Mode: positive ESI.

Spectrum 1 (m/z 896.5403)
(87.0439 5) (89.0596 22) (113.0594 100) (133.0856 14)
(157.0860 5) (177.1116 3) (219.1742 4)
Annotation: Low-mass fragments fit 133.0856 C6H13O3+, 113.0594 C6H9O2+, 89.0596 C4H9O2+. It comes off at 3.3 min.

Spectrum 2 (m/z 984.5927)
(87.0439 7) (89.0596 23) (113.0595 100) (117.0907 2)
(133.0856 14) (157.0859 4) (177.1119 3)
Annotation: Low-mass fragments fit 133.0856 C6H13O3+, 113.0595 C6H9O2+, 89.0596 C4H9O2+, 87.0439 C4H7O2+. It comes off at 3.4 min.

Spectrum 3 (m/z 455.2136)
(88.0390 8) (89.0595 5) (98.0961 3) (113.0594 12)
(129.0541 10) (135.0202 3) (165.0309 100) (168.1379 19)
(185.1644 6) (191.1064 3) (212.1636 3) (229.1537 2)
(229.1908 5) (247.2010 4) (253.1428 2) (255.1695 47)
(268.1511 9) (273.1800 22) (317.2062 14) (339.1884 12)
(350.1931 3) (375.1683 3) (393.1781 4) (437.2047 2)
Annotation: Tentative formulas, best first: C23H32N2NaO6+ 0.30. Low-mass fragments fit 168.1379 C10H18NO+, 129.0541 C6H9O3+, 113.0594 C6H9O2+, 88.0390 C3H6NO2+. It comes off at 3.4 min.

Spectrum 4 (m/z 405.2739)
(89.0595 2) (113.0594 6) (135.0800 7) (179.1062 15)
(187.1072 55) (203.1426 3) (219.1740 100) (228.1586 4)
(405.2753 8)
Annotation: Best ion formula, uncertain: C23H37N2O4+. Estimated probability 0.72. It comes off at 3.4 min.
Peaks:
405.2753: C23H37N2O4+ precursor
219.1740: C15H23O+
187.1072: C8H15N2O3+
179.1062: C11H15O2+
135.0800: C9H11O+
113.0594: C6H9O2+

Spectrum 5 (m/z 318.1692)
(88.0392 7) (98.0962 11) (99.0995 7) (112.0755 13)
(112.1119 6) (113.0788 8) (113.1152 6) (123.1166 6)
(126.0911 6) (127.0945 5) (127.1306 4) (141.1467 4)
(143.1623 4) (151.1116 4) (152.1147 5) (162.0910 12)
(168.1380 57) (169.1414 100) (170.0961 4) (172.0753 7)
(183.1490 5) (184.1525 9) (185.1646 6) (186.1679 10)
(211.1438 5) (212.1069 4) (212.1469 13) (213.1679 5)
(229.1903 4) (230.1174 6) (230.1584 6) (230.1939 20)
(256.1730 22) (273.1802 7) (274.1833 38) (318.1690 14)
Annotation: Composition C18H24NO4+; not identified further. A better scan would help confirm this. It comes off at 3.5 min.

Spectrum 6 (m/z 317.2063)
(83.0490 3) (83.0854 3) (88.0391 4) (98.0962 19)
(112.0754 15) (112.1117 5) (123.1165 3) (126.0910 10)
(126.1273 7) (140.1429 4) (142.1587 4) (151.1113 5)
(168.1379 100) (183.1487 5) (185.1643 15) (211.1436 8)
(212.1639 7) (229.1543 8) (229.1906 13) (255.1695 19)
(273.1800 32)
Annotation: Ion C15H29N2O5+, likely [M+H]+ of C15H28N2O5; structure open. Class: Carboxylic acids and derivatives. Estimated probability 0.74. It comes off at 3.5 min.
Peaks:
273.1800: C13H25N2O4+ (loss of C2H4O)
255.1695: C13H23N2O3+ (loss of C2H6O2)
229.1906: C12H25N2O2+ (loss of C3H4O3)
229.1543: C11H21N2O3+ (loss of C4H8O2)
212.1639: C12H22NO2+
211.1436: C11H19N2O2+
185.1643: C10H21N2O+
183.1487: C10H19N2O+
168.1379: C10H18NO+
151.1113: C10H15O+
142.1587: C9H20N+
140.1429: C9H18N+
126.1273: C8H16N+
126.0910: C7H12NO+
112.1117: C7H14N+
112.0754: C6H10NO+
98.0962: C6H12N+
88.0391: C3H6NO2+

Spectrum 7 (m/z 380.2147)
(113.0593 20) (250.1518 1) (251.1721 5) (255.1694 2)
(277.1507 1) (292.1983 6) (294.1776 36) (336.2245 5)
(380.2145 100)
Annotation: Best ion formula, uncertain: C17H31N3NaO5+. Estimated probability 0.68. It comes off at 3.5 min.
Peaks:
380.2145: C17H31N3NaO5+ precursor
336.2245: C16H31N3NaO3+ (loss of CO2)
294.1776: C13H25N3NaO3+ (loss of C4H6O2)
292.1983: C14H27N3NaO2+ (loss of C3H4O3)
255.1694: C13H23N2O3+
251.1721: C12H24N2NaO2+
113.0593: C6H9O2+

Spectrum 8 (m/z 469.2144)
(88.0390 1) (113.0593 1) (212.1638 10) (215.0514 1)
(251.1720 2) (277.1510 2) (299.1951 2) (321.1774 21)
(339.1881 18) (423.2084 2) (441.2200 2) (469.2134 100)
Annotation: Ion C20H34N2NaO9+, likely [M+Na]+ of C20H34N2O9; structure open. Estimated probability 0.87. It comes off at 3.5 min.
Peaks:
469.2134: C20H34N2NaO9+ precursor
441.2200: C19H34N2NaO8+ (loss of CO)
423.2084: C19H32N2NaO7+ (loss of CH2O2)
339.1881: C15H28N2NaO5+
321.1774: C15H26N2NaO4+
299.1951: C15H27N2O4+
277.1510: C13H22N2NaO3+
251.1720: C12H24N2NaO2+
212.1638: C12H22NO2+
88.0390: C3H6NO2+

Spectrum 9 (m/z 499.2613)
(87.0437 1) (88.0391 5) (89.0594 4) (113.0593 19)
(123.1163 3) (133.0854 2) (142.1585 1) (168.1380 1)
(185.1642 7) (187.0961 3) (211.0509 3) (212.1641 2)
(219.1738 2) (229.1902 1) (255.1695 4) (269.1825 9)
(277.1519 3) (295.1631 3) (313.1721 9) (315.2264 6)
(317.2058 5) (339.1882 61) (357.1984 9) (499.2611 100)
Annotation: Low-mass fragments fit 113.0593 C6H9O2+, 89.0594 C4H9O2+, 88.0391 C3H6NO2+. It comes off at 3.5 min.

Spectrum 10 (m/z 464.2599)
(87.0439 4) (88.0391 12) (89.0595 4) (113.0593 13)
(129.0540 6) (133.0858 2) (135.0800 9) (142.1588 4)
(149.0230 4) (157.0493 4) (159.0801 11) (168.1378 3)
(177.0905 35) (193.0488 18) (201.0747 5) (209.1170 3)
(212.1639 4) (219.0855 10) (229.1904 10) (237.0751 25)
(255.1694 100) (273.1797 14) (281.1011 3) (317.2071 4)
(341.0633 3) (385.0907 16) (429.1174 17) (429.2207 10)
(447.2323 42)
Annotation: Ion C20H38N3O9+, likely [M+NH4]+ of C20H34N2O9; structure open. Another ion of the same compound would help confirm this. Estimated probability 0.75. It comes off at 3.5 min.
Peaks:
447.2323: C20H35N2O9+ (loss of NH3)
429.2207: C20H33N2O8+ (loss of H2O + NH3)
317.2071: C15H29N2O5+
273.1797: C13H25N2O4+
255.1694: C13H23N2O3+
237.0751: C12H13O5+
229.1904: C12H25N2O2+
219.0855: C9H15O6+
212.1639: C12H22NO2+
201.0747: C9H13O5+
193.0488: C10H9O4+
177.0905: C11H13O2+
159.0801: C11H11O+
157.0493: C7H9O4+
149.0230: C8H5O3+
135.0800: C9H11O+
129.0540: C6H9O3+
113.0593: C6H9O2+
88.0391: C3H6NO2+

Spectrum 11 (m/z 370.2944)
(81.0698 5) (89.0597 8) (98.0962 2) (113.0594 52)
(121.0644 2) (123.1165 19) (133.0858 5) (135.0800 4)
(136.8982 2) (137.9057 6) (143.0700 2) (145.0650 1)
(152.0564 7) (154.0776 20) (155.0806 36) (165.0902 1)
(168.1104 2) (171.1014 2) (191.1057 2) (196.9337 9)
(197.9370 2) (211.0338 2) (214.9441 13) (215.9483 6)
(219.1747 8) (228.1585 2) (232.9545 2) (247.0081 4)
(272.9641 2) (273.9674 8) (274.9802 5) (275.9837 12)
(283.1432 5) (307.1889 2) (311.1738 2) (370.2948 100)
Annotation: Best ion formula, uncertain: C21H40NO4+. It comes off at 3.6 min.

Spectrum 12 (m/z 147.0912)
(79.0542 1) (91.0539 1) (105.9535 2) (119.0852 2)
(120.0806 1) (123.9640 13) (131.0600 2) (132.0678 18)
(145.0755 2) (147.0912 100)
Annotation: Tentatively Dimethylbenzimidazole, Cc1cc2nc[nH]c2cc1C (C9H10N2, [M+H]+). Estimated probability 0.65. It comes off at 3.6 min.
Candidates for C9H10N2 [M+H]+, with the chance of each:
Dimethylbenzimidazole, Cc1cc2nc[nH]c2cc1C 0.65
something else 0.35
Peaks:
147.0912: C9H11N2+ precursor
132.0678: C8H8N2+•
131.0600: C8H7N2+ (loss of CH4)
91.0539: C7H7+ (loss of C2H4N2)
79.0542: C6H7+ (loss of C3H4N2)

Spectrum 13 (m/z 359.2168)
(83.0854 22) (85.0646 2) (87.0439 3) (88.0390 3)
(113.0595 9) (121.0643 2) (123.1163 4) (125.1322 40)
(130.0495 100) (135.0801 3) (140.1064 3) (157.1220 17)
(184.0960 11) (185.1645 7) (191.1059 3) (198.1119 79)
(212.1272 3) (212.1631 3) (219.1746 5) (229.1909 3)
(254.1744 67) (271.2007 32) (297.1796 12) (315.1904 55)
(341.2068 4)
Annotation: Ion C17H31N2O6+, likely [M+H]+ of C17H30N2O6; structure open. Estimated probability 0.75. It comes off at 3.6 min.
Peaks:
315.1904: C15H27N2O5+ (loss of C2H4O)
297.1796: C15H25N2O4+ (loss of C2H6O2)
271.2007: C14H27N2O3+ (loss of C3H4O3)
254.1744: C14H24NO3+
219.1746: C15H23O+
198.1119: C10H16NO3+
185.1645: C10H21N2O+
184.0960: C9H14NO3+
157.1220: C9H17O2+
130.0495: C5H8NO3+
125.1322: C9H17+
113.0595: C6H9O2+
83.0854: C6H11+

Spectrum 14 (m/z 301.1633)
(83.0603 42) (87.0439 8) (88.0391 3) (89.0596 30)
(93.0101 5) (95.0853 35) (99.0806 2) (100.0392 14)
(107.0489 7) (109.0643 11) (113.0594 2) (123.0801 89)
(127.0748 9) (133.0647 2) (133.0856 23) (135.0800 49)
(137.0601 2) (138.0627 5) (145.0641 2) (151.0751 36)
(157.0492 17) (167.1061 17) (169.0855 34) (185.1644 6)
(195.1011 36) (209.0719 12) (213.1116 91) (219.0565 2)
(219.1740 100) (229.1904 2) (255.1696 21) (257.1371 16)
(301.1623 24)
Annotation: Low-mass fragments fit 157.0492 C7H9O4+, 135.0800 C9H11O+, 133.0856 C6H13O3+, 127.0748 C7H11O2+, 123.0801 C8H11O+, 109.0643 C7H9O+, 107.0489 C7H7O+, 100.0392 C4H6NO2+, 95.0853 C7H11+, 89.0596 C4H9O2+, 87.0439 C4H7O2+, 83.0603 C4H7N2+. It comes off at 3.6 min.

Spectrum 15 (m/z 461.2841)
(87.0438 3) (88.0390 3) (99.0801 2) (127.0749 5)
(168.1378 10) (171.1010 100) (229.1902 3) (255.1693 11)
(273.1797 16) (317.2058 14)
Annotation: Ion C22H41N2O8+, likely [M+H]+ of C22H40N2O8; structure open. Estimated probability 0.84. It comes off at 3.7 min.
Peaks:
317.2058: C15H29N2O5+
273.1797: C13H25N2O4+
255.1693: C13H23N2O3+
171.1010: C9H15O3+
168.1378: C10H18NO+
127.0749: C7H11O2+

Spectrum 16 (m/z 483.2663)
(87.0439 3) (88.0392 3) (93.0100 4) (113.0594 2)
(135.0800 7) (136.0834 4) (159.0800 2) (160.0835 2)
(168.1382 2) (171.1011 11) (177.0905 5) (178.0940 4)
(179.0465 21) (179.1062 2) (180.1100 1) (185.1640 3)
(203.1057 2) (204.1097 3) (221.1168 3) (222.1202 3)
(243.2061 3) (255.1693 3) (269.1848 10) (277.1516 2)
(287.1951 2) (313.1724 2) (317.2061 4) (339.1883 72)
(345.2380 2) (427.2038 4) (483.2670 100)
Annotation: Ion C22H40N2NaO8+, likely [M+Na]+ of C22H40N2O8; structure open. Estimated probability 0.84. It comes off at 3.7 min.
Peaks:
483.2670: C22H40N2NaO8+ precursor
427.2038: C18H32N2NaO8+ (loss of C4H8)
339.1883: C15H28N2NaO5+
317.2061: C15H29N2O5+
269.1848: C14H25N2O3+
255.1693: C13H23N2O3+
185.1640: C10H21N2O+
177.0905: C11H13O2+
171.1011: C9H15O3+
135.0800: C9H11O+
88.0392: C3H6NO2+
87.0439: C4H7O2+

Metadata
Organism or sample type: Homo sapiens
Acquired on: Q Exactive
Clinical group: no disease reported
Material: tooth powder
Extract: methanol-water (1:1)
Method: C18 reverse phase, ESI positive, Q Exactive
Data set: phase2 1000 teeth
Tags: Teeth, Stains
Repository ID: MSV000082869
